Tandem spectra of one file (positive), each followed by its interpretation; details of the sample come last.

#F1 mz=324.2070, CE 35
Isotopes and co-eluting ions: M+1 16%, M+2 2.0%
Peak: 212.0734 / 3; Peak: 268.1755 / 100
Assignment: Best ion formula, uncertain: C20H26N3O+. This scan alone may not settle the call. Much of the strong signal is not assigned to this ion. tR 33.1 min.

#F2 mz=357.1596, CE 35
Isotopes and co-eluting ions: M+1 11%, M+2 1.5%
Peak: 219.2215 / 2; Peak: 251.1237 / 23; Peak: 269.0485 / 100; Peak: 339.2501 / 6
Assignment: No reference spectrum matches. Tentative formulas, best first: C20H22FN2O3+ (score 0.11, explains 66%). tR 34.5 min.

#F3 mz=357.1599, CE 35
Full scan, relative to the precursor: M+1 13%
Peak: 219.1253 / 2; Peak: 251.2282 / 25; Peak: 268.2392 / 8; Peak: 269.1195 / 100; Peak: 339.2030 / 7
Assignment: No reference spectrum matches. Tentative formulas, best first: C23H21N2O2+ (score 0.46, explains 45%). tR 34.9 min.

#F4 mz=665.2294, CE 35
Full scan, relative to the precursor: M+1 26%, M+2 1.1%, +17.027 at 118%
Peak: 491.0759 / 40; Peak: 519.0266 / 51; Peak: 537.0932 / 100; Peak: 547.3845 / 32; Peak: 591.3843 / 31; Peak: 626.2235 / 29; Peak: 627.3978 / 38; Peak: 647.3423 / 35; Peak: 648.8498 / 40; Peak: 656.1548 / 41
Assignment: Best ion formula, uncertain: C28H41O18+. This scan alone may not settle the call. Much of the strong signal is not assigned to this ion. tR 35.3 min.

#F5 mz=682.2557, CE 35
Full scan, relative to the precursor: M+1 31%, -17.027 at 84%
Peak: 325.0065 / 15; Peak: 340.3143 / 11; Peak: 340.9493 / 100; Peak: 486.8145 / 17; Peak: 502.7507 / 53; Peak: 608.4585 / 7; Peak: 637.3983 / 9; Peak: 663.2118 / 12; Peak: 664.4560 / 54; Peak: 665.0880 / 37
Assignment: Best ion formula, uncertain: C28H44NO18+. This ion alone may not settle the call. Much of the strong signal is not assigned to this ion. tR 35.3 min.

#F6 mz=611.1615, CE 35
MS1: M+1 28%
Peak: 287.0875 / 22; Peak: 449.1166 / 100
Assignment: Ion formula C27H31O16+; adduct and structure open. This scan alone may not settle the call. tR 35.9 min.

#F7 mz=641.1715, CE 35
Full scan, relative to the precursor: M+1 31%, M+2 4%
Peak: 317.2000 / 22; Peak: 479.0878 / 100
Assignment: Best ion formula, uncertain: C28H33O17+. This scan alone may not settle the call. Much of the strong signal is not assigned to this ion. tR 36.3 min.

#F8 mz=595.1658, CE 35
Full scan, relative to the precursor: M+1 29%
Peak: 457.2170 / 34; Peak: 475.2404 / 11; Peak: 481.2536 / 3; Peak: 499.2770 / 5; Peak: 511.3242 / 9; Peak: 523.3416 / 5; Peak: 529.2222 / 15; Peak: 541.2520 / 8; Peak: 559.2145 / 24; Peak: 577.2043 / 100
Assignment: Best ion formula, uncertain: C27H31O15+. This scan alone may not settle the call. Much of the strong signal is not assigned to this ion. tR 36.5 min.

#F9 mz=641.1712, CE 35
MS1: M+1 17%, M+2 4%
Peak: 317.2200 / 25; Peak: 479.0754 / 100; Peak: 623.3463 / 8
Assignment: Best ion formula, uncertain: C28H33O17+. This scan alone may not settle the call. Much of the strong signal is not assigned to this ion. tR 36.9 min.

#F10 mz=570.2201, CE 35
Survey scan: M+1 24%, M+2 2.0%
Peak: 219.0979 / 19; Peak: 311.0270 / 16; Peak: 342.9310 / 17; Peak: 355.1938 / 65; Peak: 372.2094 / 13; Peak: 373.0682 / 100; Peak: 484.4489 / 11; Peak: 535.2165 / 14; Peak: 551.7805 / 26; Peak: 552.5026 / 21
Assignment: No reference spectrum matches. Tentative formulas, best first: C25H37N3O10P+ (score 0.09, explains 54%). tR 38.0 min.

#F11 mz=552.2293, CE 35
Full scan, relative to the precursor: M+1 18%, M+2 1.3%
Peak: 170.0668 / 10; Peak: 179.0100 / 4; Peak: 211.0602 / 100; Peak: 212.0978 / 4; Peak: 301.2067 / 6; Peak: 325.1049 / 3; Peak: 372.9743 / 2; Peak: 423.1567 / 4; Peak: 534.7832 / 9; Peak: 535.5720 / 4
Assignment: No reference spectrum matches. Tentative formulas, best first: C31H33F3N3OS+ (score 0.41, explains 64%). tR 41.0 min.

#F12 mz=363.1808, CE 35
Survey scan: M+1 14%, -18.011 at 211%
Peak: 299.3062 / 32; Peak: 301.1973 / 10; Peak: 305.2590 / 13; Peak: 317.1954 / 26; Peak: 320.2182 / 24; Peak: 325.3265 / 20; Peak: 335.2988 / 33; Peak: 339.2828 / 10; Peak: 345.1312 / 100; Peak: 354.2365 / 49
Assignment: Best ion formula, uncertain: C20H27O6+. This scan alone may not settle the call. Much of the strong signal is not assigned to this ion. tR 41.1 min.

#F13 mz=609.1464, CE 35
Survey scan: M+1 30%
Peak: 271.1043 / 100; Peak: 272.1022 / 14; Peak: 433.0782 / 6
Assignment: Best ion formula, uncertain: C27H29O16+. This scan alone may not settle the call. tR 41.9 min.

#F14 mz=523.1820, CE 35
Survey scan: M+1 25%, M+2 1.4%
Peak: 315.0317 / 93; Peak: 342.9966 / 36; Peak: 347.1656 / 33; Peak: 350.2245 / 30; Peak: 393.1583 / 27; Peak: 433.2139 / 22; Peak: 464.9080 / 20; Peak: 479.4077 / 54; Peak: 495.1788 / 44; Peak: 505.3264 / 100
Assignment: Best ion formula, uncertain: C25H31O12+. This scan alone may not settle the call. Much of the strong signal is not assigned to this ion. tR 42.3 min.

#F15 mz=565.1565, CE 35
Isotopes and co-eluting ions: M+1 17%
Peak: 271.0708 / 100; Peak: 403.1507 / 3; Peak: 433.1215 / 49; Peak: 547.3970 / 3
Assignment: Ion formula C26H29O14+; adduct and structure open. This scan alone may not settle the call. Much of the strong signal is not assigned to this ion. tR 42.4 min.

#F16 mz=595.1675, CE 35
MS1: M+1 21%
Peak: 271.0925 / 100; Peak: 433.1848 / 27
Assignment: Best ion formula, uncertain: C27H31O15+. This scan alone may not settle the call. Much of the strong signal is not assigned to this ion. tR 43.0 min.

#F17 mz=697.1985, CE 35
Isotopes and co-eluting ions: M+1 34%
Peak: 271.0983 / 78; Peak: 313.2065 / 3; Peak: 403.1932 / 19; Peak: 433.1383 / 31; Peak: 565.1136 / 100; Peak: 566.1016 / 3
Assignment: Best ion formula, uncertain: C31H37O18+. This scan alone may not settle the call. tR 43.2 min.

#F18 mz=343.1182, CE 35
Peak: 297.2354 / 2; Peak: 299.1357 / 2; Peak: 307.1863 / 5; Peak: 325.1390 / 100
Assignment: Best ion formula, uncertain: C19H19O6+. This scan alone may not settle the call. Much of the strong signal is not assigned to this ion. tR 43.7 min.

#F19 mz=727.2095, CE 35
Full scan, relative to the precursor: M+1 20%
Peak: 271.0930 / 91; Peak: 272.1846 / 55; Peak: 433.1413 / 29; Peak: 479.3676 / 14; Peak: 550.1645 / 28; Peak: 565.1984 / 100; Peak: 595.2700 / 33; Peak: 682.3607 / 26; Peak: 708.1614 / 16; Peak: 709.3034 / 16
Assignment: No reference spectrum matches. Tentative formulas, best first: C36H36N2NaO13+ (score 0.13, explains 53%). tR 44.0 min.

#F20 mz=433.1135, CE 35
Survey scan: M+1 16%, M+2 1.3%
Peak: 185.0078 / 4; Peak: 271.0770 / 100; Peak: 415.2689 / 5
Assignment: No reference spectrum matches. Formula: undetermined. tR 44.5 min.

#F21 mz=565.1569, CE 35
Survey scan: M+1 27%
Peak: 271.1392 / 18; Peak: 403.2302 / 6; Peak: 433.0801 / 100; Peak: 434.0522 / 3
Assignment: Best ion formula, uncertain: C26H29O14+. This scan alone may not settle the call. tR 44.9 min.

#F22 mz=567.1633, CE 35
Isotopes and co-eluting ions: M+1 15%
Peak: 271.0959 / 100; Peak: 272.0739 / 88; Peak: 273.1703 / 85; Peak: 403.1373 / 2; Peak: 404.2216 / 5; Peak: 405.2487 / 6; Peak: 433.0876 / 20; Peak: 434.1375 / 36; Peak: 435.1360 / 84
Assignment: Best ion formula, uncertain: C26H29O14+. The selected precursor is its M+2 isotope peak. tR 45.2 min.

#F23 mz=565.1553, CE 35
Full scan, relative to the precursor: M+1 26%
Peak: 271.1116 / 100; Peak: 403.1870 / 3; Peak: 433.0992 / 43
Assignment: Best ion formula, uncertain: C26H29O14+. This scan alone may not settle the call. tR 45.2 min.
Peak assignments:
  433.0992 C17H21O13+
  271.1116 C20H15O+

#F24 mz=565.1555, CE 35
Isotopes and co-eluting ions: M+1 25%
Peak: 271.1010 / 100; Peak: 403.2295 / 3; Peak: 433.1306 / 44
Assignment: Best ion formula, uncertain: C26H29O14+. This scan alone may not settle the call. tR 45.3 min.

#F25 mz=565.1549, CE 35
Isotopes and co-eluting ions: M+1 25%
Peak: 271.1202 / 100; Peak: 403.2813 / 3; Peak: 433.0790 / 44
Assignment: Best ion formula, uncertain: C26H29O14+. This scan alone may not settle the call. tR 45.3 min.

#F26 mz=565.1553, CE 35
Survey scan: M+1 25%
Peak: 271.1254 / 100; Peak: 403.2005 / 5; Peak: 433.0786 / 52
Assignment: Ion formula C26H29O14+; adduct and structure open. This scan alone may not settle the call. Much of the strong signal is not assigned to this ion. tR 45.3 min.

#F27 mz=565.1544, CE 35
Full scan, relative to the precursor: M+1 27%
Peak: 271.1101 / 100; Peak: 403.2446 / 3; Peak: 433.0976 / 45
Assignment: Best ion formula, uncertain: C26H29O14+. This scan alone may not settle the call. tR 45.6 min.

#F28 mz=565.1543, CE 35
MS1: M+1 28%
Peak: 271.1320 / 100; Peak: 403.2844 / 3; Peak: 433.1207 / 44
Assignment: Tentatively Apiin, O=c1cc(-c2ccc(O)cc2)oc2cc(OC3OC(CO)C(O)C(O)C3OC3OCC(O)(CO)C3O)cc(O)c12 or a related isomer (C26H28O14, [M+H]+). This scan alone may not settle the call. tR 45.7 min.
Peak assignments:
  271.1320 C17H19O3+
Structure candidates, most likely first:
  Apiin, O=c1cc(-c2ccc(O)cc2)oc2cc(OC3OC(CO)C(O)C(O)C3OC3OCC(O)(CO)C3O)cc(O)c12 as [M+H]+ (52%)
  Pelargonidin 3-lathyroside, OCC1OC(Oc2cc3c(O)cc(O)cc3[o+]c2-c2ccc(O)cc2)C(OC2OCC(O)C(O)C2O)C(O)C1O as [M]+ (5%)
  other (43%)

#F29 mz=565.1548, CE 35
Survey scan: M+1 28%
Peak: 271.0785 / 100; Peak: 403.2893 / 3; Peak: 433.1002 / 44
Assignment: Ion formula C26H29O14+; adduct and structure open. This scan alone may not settle the call. Much of the strong signal is not assigned to this ion. tR 45.7 min.

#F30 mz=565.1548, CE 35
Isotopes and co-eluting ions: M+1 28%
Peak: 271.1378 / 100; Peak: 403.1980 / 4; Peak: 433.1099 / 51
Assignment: Ion formula C26H29O14+; adduct and structure open. This scan alone may not settle the call. tR 45.7 min.

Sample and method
Listed for the study as a whole: Petroselinum crispum, blank sample
Instrument: LTQ-FT (Thermo Fisher Scientific)
Sample metadata: tissue: root; treatment: cultivation shelf grown, 15N labeled; organism: Petroselinum crispum; cultivar: Paramount
Dataset: LC-MS analysis of parsley
Repository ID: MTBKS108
